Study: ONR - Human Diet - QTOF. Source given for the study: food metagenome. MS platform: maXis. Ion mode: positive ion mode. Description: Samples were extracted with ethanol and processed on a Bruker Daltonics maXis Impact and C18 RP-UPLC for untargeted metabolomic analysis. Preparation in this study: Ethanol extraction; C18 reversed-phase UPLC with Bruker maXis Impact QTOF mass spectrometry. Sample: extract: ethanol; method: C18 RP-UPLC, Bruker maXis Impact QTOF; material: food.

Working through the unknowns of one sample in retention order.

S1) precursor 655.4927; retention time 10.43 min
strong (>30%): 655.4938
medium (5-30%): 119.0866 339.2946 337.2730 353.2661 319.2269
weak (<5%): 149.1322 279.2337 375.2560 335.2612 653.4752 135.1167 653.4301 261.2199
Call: Tentative composition C39H68NaO6+. This scan alone may not settle the call.

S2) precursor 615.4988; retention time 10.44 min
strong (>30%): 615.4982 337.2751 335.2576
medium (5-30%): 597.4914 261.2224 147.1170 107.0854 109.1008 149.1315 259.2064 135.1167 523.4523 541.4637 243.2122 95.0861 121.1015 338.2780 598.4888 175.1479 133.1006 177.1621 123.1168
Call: Composition C39H67O5+; not identified further.

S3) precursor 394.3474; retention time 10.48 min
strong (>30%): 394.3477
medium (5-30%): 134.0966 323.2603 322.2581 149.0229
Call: [M+H]+ of C28H43N; best candidate, uncertain: DODPA, CC(C)(C)CC(C)(C)c1ccc(Nc2ccc(C(C)(C)CC(C)(C)C)cc2)cc1. Class: Benzene and substituted derivatives. Estimated probability 0.69.
Candidates for C28H43N [M+H]+, with the chance of each: DODPA, CC(C)(C)CC(C)(C)c1ccc(Nc2ccc(C(C)(C)CC(C)(C)C)cc2)cc1: 0.69 | CCCCCC(C)(C)c1ccc(Nc2ccc(C(C)(C)CCCCC)cc2)cc1: 0.12 | CCC(C)(C)C(C)(C)c1ccc(Nc2ccc(C(C)(C)C(C)(C)CC)cc2)cc1: 0.04 | something else: 0.15
Peak formulas, by exact mass: m/z 134.0966 C9H12N+ | m/z 323.2603 C23H33N+• | m/z 394.3477 C28H44N+ (precursor)
